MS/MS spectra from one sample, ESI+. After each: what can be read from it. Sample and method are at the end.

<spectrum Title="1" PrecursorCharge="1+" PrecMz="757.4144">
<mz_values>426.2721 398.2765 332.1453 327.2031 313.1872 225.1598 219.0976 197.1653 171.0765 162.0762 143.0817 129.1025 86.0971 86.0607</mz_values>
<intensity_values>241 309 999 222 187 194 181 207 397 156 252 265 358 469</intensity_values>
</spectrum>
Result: Fragments with one fitting formula: 171.0765 C7H11N2O3+, 143.0817 C6H11N2O2+, 129.1025 C6H13N2O+, 86.0971 C5H12N+, 86.0607 C4H8NO+. No confident formula. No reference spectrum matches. Retention 3.4 min.

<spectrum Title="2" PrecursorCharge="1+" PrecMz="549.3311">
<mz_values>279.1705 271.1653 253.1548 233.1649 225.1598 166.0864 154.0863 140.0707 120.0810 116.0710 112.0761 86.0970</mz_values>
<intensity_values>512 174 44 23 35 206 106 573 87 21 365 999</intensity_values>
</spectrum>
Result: Fragments with one fitting formula: 120.0810 C8H10N+, 112.0761 C6H10NO+, 86.0970 C5H12N+. Formula candidates: C26H50N2O8P+ (score 0.20, explains 100%); C33H45N2O5+ (score 0.09, explains 100%). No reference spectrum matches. Retention 3.5 min.

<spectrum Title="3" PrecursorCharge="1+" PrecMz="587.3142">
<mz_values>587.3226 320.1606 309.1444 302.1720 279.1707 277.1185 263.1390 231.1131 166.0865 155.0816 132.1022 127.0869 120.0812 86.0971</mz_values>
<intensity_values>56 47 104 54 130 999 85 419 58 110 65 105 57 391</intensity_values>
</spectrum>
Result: Fragments with one fitting formula: 132.1022 C6H14NO2+, 127.0869 C6H11N2O+, 120.0812 C8H10N+, 86.0971 C5H12N+. No confident formula. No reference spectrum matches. Retention 3.5 min.

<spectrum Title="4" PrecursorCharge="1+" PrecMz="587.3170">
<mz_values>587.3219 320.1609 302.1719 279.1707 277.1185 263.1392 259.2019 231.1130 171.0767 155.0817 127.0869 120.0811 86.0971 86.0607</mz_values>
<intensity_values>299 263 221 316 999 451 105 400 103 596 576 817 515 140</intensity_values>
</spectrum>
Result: C29H43N6O7+; most likely C29H42N6O7 as [M+H]+. No structure assigned. Likely class: Polypeptides. A better scan would help confirm this. (p = 0.86). Retention 3.6 min.
Peaks:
587.3219: precursor
320.1609: C16H22N3O4+
302.1719: C13H24N3O5+
279.1707: C15H23N2O3+
277.1185: C14H17N2O4+
263.1392: C14H19N2O3+
259.2019: C13H27N2O3+
231.1130: C13H15N2O2+
171.0767: C7H11N2O3+
155.0817: C7H11N2O2+
127.0869: C6H11N2O+
120.0811: C8H10N+
86.0971: C5H12N+
86.0607: C4H8NO+
Candidates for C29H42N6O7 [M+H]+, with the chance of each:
CC(C)CC(NC(=O)C1CCCN1C(=O)CN)C(=O)NCC(=O)N1CCCC1C(=O)NC(Cc1ccccc1)C(=O)O (in silico) (0.10)
none of these (0.90)

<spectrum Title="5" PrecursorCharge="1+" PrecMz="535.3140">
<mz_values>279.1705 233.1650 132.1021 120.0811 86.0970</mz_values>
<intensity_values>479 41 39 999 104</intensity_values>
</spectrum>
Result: Fragments with one fitting formula: 120.0811 C8H10N+, 86.0970 C5H12N+. Formula candidates: C27H43N4O7+ (score 0.12, explains 100%). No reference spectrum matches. Retention 3.6 min.

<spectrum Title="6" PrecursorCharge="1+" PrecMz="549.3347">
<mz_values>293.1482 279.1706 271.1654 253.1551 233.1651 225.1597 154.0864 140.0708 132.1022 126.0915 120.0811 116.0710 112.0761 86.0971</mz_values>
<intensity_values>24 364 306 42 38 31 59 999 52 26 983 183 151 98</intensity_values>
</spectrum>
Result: Fragments with one fitting formula: 132.1022 C6H14NO2+, 120.0811 C8H10N+, 116.0710 C5H10NO2+, 112.0761 C6H10NO+, 86.0971 C5H12N+. Formula candidates: C30H49N2O5S+ (score 0.10, explains 96%). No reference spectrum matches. Retention 3.6 min.

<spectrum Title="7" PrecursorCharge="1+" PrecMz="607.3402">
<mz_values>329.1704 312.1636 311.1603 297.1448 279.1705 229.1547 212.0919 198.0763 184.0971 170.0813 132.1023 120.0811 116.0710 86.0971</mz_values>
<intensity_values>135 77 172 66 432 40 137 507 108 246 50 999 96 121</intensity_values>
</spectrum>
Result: Fragments with one fitting formula: 132.1023 C6H14NO2+, 120.0811 C8H10N+, 116.0710 C5H10NO2+, 86.0971 C5H12N+. No confident formula. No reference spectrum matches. Retention 3.6 min.

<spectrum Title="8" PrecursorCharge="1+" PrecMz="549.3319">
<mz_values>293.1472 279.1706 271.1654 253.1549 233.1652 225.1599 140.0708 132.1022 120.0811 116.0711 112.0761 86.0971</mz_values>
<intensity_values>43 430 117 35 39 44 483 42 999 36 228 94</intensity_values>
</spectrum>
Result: Fragments with one fitting formula: 140.0708 C7H10NO2+, 120.0811 C8H10N+, 112.0761 C6H10NO+, 86.0971 C5H12N+. Formula candidates: C33H45N2O5+ (score 0.27, explains 94%); C26H50N2O8P+ (score 0.11, explains 100%). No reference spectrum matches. Retention 3.6 min.

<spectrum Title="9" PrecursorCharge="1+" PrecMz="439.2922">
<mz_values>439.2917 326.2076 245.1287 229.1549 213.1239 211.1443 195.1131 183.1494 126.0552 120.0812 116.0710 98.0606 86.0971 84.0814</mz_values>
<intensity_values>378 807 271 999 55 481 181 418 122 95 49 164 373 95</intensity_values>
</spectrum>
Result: C22H39N4O5+; most likely C22H38N4O5 as [M+H]+. No structure assigned. A better scan would help confirm this. (p = 0.83). Retention 3.7 min.
Peaks:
439.2917: precursor
326.2076: C16H28N3O4+ (C6H11NO lost)
229.1549: C11H21N2O3+
213.1239: C10H17N2O3+
211.1443: C11H19N2O2+
195.1131: C10H15N2O2+
183.1494: C10H19N2O+
126.0552: C6H8NO2+
120.0812: C8H10N+
116.0710: C5H10NO2+
98.0606: C5H8NO+
86.0971: C5H12N+
84.0814: C5H10N+

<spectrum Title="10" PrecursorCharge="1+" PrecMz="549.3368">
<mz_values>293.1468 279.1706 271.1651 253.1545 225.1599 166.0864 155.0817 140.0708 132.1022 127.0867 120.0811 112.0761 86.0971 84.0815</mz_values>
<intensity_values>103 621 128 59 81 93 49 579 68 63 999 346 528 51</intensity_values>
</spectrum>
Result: Fragments with one fitting formula: 140.0708 C7H10NO2+, 132.1022 C6H14NO2+, 127.0867 C6H11N2O+, 120.0811 C8H10N+, 112.0761 C6H10NO+, 86.0971 C5H12N+, 84.0815 C5H10N+. Formula candidates: C30H49N2O5S+ (score 0.42, explains 96%). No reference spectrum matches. Retention 3.7 min.

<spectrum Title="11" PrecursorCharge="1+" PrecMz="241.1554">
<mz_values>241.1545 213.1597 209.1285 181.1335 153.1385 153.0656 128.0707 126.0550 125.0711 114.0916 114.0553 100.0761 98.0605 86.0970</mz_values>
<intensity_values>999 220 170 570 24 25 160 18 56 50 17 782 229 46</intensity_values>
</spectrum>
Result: C12H21N2O3+; most likely C12H20N2O3 as [M+H]+. No structure assigned. Likely class: Carboxylic acids and derivatives. (p = 0.85). Retention 3.8 min.
Peaks:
241.1545: precursor
213.1597: C11H21N2O2+ (CO lost)
209.1285: C11H17N2O2+ (CH4O lost)
181.1335: C10H17N2O+ (C2H4O2 lost)
128.0707: C6H10NO2+ (C6H11NO lost)
125.0711: C6H9N2O+ (C6H12O2 lost)
114.0916: C6H12NO+ (C6H9NO2 lost)
100.0761: C5H10NO+ (C7H11NO2 lost)
98.0605: C5H8NO+ (C7H13NO2 lost)
86.0970: C5H12N+ (C7H9NO3 lost)
Candidates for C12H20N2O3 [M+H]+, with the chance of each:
Gallaecimonamide B, COC12CCCN1C(=O)C(CC(C)C)NC2=O (0.21)
Methylcordysinin A, COC1CCC2C(=O)NC(CC(C)C)C(=O)N12 (0.13)
none of these (0.66)

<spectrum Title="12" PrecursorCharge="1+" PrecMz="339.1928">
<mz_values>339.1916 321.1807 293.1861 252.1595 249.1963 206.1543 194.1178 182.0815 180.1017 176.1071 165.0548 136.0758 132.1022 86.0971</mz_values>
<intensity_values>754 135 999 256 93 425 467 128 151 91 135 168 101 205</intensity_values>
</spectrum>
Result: C17H27N2O5+; most likely C17H26N2O5 as [M+H]+. No structure assigned. Likely class: Carboxylic acids and derivatives. (p = 0.89). Retention 3.9 min.
Peaks:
339.1916: precursor
321.1807: C17H25N2O4+ (H2O lost)
293.1861: C16H25N2O3+ (CH2O2 lost)
252.1595: C14H22NO3+ (C3H5NO2 lost)
249.1963: C15H25N2O+ (C2H2O4 lost)
206.1543: C13H20NO+ (C4H7NO4 lost)
194.1178: C11H16NO2+ (C6H11NO3 lost)
182.0815: C9H12NO3+ (C8H15NO2 lost)
180.1017: C10H14NO2+ (C7H13NO3 lost)
176.1071: C11H14NO+ (C6H13NO4 lost)
165.0548: C9H9O3+ (C8H18N2O2 lost)
136.0758: C8H10NO+
132.1022: C6H14NO2+
86.0971: C5H12N+

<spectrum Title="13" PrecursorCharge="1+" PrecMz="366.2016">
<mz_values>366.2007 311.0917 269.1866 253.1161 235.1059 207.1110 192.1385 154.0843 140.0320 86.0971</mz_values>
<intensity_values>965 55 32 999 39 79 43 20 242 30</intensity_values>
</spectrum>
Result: C16H29N3NaO5+; most likely C16H29N3O5 as [M+Na]+. No structure assigned. (p = 0.73). Retention 3.9 min.
Peaks:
366.2007: precursor
253.1161: C10H18N2NaO4+ (C6H11NO lost)
207.1110: C9H16N2NaO2+ (C7H13NO3 lost)
192.1385: C12H18NO+ (C4H11N2NaO4 lost)
140.0320: C4H7NNaO3+

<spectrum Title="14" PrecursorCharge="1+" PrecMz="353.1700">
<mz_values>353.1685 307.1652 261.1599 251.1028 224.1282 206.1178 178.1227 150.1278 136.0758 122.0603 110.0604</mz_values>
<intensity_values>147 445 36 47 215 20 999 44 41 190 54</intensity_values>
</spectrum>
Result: C17H25N2O6+; most likely C17H24N2O6 as [M+H]+. No structure assigned. (p = 0.71). Retention 3.9 min.
Peaks:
353.1685: precursor
307.1652: C16H23N2O4+ (CH2O2 lost)
251.1028: C12H15N2O4+ (C5H10O2 lost)
224.1282: C12H18NO3+ (C5H7NO3 lost)
178.1227: C11H16NO+ (C6H9NO5 lost)
150.1278: C10H16N+
136.0758: C8H10NO+
122.0603: C7H8NO+
110.0604: C6H8NO+

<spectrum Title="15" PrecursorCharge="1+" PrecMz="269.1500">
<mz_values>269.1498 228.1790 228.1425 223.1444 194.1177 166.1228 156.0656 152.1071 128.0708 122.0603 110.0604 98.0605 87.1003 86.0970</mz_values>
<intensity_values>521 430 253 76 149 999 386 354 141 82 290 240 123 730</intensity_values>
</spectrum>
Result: C13H21N2O4+; most likely C13H20N2O4 as [M+H]+. No structure assigned. A better scan would help confirm this. (p = 0.71). Retention 3.9 min.
Peaks:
269.1498: precursor
223.1444: C12H19N2O2+ (CH2O2 lost)
194.1177: C11H16NO2+ (C2H5NO2 lost)
166.1228: C10H16NO+ (C3H5NO3 lost)
156.0656: C7H10NO3+ (C6H11NO lost)
152.1071: C9H14NO+ (C4H7NO3 lost)
128.0708: C6H10NO2+ (C7H11NO2 lost)
122.0603: C7H8NO+ (C6H13NO3 lost)
110.0604: C6H8NO+ (C7H13NO3 lost)
98.0605: C5H8NO+ (C8H13NO3 lost)
86.0970: C5H12N+ (C8H9NO4 lost)

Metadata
Organism: Alteromonas
Acquired on: Q Exactive
Medium: iron-free medium
Extract: PPL SPE, acidified to pH 2
Genotype: wild type
Study: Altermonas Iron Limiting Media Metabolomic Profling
